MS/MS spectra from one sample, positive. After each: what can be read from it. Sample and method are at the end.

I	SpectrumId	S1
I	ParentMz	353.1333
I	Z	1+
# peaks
89.0597:66 <C4H9O2+>
129.0521:151 <C4H10NaO3+>
146.9817:80 <C2H5NaO4P+>
185.1148:464 <C8H18NaO3+>
186.1180:26
191.0079:263 <C4H9NaO5P+>
209.0185:210 <C4H11NaO6P+>
247.0701:61 <C8H17NaO5P+>
265.0810:170 <C8H19NaO6P+>
266.0827:24
335.1461:39
335.1840:45
353.1338:999 <C12H27NaO8P+ (precursor)>
END
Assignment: Tentatively CCCCOCCOCCOCCOCCOP(=O)(O)O or a related isomer (C12H27O8P, [M+Na]+). RT 169 s.

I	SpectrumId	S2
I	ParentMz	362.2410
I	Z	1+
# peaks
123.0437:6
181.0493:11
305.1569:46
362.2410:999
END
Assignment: Best ion formula, uncertain: C18H33N3NaO3+. This ion alone may not settle the call. RT 151 s.

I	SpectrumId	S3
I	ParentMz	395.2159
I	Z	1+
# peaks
99.0441:5 <C5H7O2+>
123.0439:7 <C7H7O2+>
125.0958:5 <C8H13O+>
267.1678:128 <C12H24N2NaO3+>
268.1705:7
353.1560:8
377.1557:8
377.1977:9
395.2138:999 <C18H32N2NaO6+ (precursor)>
END
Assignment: [M+Na]+ of C18H32N2O6, probably O=C(O)CCCCC(=O)NCCCCCCNC(=O)CCCCC(=O)O. This ion alone may not settle the call. RT 189 s.

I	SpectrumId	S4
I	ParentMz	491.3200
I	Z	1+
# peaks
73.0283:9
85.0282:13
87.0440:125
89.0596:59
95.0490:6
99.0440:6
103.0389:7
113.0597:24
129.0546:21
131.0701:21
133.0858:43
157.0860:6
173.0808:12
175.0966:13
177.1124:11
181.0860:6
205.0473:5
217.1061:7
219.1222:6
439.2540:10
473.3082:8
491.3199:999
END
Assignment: Candidate ion formulas, none certain: C25H47O9+, score 0.62; C24H44N4NaO5+, score 0.12. Top candidate: [M+H]+ of C25H46O9. If C25H47O9+: main product ions: 219.1222 C10H19O5+, 217.1061 C10H17O5+, 181.0860 C10H13O3+, 177.1124 C8H17O4+, 175.0966 C8H15O4+, 173.0808 C8H13O4+, 157.0860 C8H13O3+, 133.0858 C6H13O3+, 131.0701 C6H11O3+, 129.0546 C6H9O3+, 113.0597 C6H9O2+, 103.0389 C4H7O3+, 99.0440 C5H7O2+, 95.0490 C6H7O+, 89.0596 C4H9O2+, 87.0440 C4H7O2+, 85.0282 C4H5O2+, 73.0283 C3H5O2+. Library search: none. RT 171 s.

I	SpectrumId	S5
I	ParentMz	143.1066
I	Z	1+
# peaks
55.0545:225 <C4H7+>
61.0398:70
69.0335:97 <C4H5O+>
69.0699:92 <C5H9+>
71.0491:665 <C4H7O+>
73.0648:115 <C4H9O+>
79.0541:66 <C6H7+>
81.0698:114 <C6H9+>
83.0490:143 <C5H7O+>
83.0855:214 <C6H11+>
85.0283:67 <C4H5O2+>
85.0647:348 <C5H9O+>
97.0076:121
97.0284:73
97.0647:152 <C6H9O+>
97.1011:335 <C7H13+>
98.0600:287
107.0854:399 <C8H11+>
120.0235:999
125.0232:396
125.0960:409 <C8H13O+>
143.1063:261 <C8H15O2+ (precursor)>
END
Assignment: Composition C8H15O2+; not identified further. RT 173 s.

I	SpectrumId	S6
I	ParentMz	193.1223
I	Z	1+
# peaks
55.0545:102 <C4H7+>
91.0541:104 <C7H7+>
93.0698:92 <C7H9+>
105.0698:756 <C8H9+>
107.0854:318 <C8H11+>
119.0491:203 <C8H7O+>
119.0854:300 <C9H11+>
131.0854:93 <C10H11+>
133.0647:553 <C9H9O+>
133.1010:392 <C10H13+>
135.0440:141 <C8H7O2+>
135.0802:253 <C9H11O+>
147.0440:102
147.0804:209 <C10H11O+>
147.1167:939 <C11H15+>
151.1116:96 <C10H15O+>
153.0544:162
157.1010:259 <C12H13+>
161.0595:999
175.0755:104
175.1115:531 <C12H15O+>
193.1222:427 <C12H17O2+ (precursor)>
END
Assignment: Composition C12H17O2+; not identified further. RT 174 s.
Structure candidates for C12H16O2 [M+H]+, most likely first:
Senkyunolide A, CCCCC1OC(=O)C2=C1CCC=C2: 11%
not listed: 89%

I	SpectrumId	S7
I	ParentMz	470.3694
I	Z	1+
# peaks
100.1120:112 <C6H14N+>
151.0389:56 <C8H7O3+>
209.1647:172 <C12H21N2O+>
210.1488:178 <C12H20NO2+>
226.1913:56 <C12H24N3O+>
246.1487:65 <C15H20NO2+>
336.2278:64
435.3326:248 <C24H43N4O3+>
453.3432:999 <C24H45N4O4+>
454.3465:167
END
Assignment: [M+NH4]+ of C24H44N4O4; best candidate, uncertain: O=C1CCCCC(=O)NCCCCCCNC(=O)CCCCC(=O)NCCCCCCN1. RT 196 s.
Structure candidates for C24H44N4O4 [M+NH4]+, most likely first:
O=C1CCCCC(=O)NCCCCCCNC(=O)CCCCC(=O)NCCCCCCN1: 66%
not listed: 34%

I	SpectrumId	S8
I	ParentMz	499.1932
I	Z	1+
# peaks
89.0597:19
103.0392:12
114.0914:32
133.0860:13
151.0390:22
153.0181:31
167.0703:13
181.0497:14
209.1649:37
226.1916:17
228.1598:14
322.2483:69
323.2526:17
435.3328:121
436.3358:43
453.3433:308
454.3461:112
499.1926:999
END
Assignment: Best ion formula, uncertain: C25H32NaO9+. RT 187 s.

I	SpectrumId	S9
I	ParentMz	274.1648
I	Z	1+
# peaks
83.0855:222 <C6H11+>
97.0647:192 <C6H9O+>
99.0440:171 <C5H7O2+>
114.0549:413 <C5H8NO2+>
128.1069:536 <C7H14NO+>
142.0499:410 <C6H8NO3+>
147.1167:206 <C11H15+>
153.0904:171 <C9H13O2+>
158.9964:210
160.0603:667 <C6H10NO4+>
166.1230:255 <C10H16NO+>
177.0065:227
184.1332:999 <C10H18NO2+>
193.0513:189
202.0568:324
202.1437:477 <C10H20NO3+>
211.0620:652
213.0768:217
222.0831:360
233.0780:170
255.1704:411
274.1666:304 <C13H24NO5+ (precursor)>
END
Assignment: Best ion formula, uncertain: C13H24NO5+. RT 157 s.

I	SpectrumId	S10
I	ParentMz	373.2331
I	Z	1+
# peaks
100.1120:142 <C6H14N+>
111.0439:61 <C6H7O2+>
128.0705:101 <C6H10NO2+>
140.0705:56 <C7H10NO2+>
182.1539:209 <C11H20NO+>
210.1487:999 <C12H20NO2+>
211.1521:74
227.1752:69 <C12H23N2O2+>
228.1593:290 <C12H22NO3+ (piece *CCCCCCNC(=O)CCCCC(=O)O)>
245.1858:63 <C12H25N2O3+ (piece *NCCCCCCNC(=O)CCCCC(=O)O)>
337.2118:341 <C18H29N2O4+>
338.2150:47
355.2224:383 <C18H31N2O5+>
356.2260:51
373.2324:174 <C18H33N2O6+ (precursor)>
END
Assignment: [M+H]+ of C18H32N2O6, probably O=C(O)CCCCC(=O)NCCCCCCNC(=O)CCCCC(=O)O. RT 188 s.
Structure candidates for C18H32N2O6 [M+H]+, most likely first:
O=C(O)CCCCC(=O)NCCCCCCNC(=O)CCCCC(=O)O: 76%
not listed: 24%

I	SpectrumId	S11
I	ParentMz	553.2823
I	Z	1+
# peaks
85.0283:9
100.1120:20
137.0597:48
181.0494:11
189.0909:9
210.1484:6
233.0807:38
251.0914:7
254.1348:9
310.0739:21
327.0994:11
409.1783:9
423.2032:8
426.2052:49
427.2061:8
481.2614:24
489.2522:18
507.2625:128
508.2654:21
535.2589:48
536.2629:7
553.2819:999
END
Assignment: Best ion formula, uncertain: C23H46NaO13+. This ion alone may not settle the call. RT 195 s.

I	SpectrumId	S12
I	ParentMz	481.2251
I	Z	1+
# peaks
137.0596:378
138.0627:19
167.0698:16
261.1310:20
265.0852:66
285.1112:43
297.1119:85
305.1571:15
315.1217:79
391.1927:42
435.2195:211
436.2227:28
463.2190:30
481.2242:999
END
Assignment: Neutral losses: CH2O2 to 435.2195. Fragments with one fitting formula: 137.0596 C8H9O2+. No confident formula. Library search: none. RT 157 s.

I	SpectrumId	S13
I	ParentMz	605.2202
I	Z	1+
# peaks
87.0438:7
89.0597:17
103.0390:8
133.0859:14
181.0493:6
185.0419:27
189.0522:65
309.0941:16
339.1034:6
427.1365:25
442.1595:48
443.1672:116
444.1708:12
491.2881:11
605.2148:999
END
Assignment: Neutral losses: C6H10O5 to 443.1672. Fragments with one fitting formula: 133.0859 C6H13O3+, 103.0390 C4H7O3+, 89.0597 C4H9O2+, 87.0438 C4H7O2+. No confident formula. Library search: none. RT 194 s.

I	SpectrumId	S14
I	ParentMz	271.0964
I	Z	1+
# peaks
95.0491:106 <C6H7O+>
95.0856:124
99.0441:213 <C5H7O2+>
109.0647:107 <C7H9O+>
119.0492:130 <C8H7O+>
123.0805:119 <C8H11O+>
125.0961:118
135.0805:144 <C9H11O+>
153.0907:113
159.0806:159 <C11H11O+>
165.0697:374 <C13H9+>
183.0805:422 <C13H11O+>
193.0637:169 <C14H9O+>
193.1223:197
211.0753:545 <C14H11O2+>
217.1224:137
221.0597:191 <C15H9O2+>
235.1325:239
239.0697:140 <C15H11O3+>
247.0265:128
253.1431:154
271.0958:999 <C16H15O4+ (precursor)>
END
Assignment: Ion C16H15O4+, likely [M+H]+ of C16H14O4; structure open. RT 176 s.
Structure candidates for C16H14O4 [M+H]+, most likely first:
COc1cc(C=Cc2ccc(O)c(C=O)c2)ccc1O: 12%
COc1cc(C=Cc2ccc(O)cc2)cc(C=O)c1O (in silico): 5%
not listed: 83%

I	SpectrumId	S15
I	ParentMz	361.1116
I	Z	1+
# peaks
155.0702:42 <C8H11O3+>
167.0703:44 <C9H11O3+>
174.9687:48
181.0494:999 <C9H9O4+>
182.0528:50
199.0600:48 <C9H11O5+>
249.1119:157 <C14H17O4+>
269.0105:82
END
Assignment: Tentatively COc1cc(C(=O)OCC2OC(O)C(O)C(O)C2O)cc(OC)c1O or a related isomer (C15H20O10, [M+H]+). RT 184 s.
Structure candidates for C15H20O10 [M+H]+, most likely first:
COc1cc(C(=O)OCC2OC(O)C(O)C(O)C2O)cc(OC)c1O: 35%
not listed: 65%

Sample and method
Source given for the study: built environment
Instrument: Q Exactive
Material: vinyl surface swab
Method: C18 positive ESI Q Exactive Plus
Setting: office building
Surface location: floor_addIfOfficeOrLab
Extract: 50% ethanol
Study: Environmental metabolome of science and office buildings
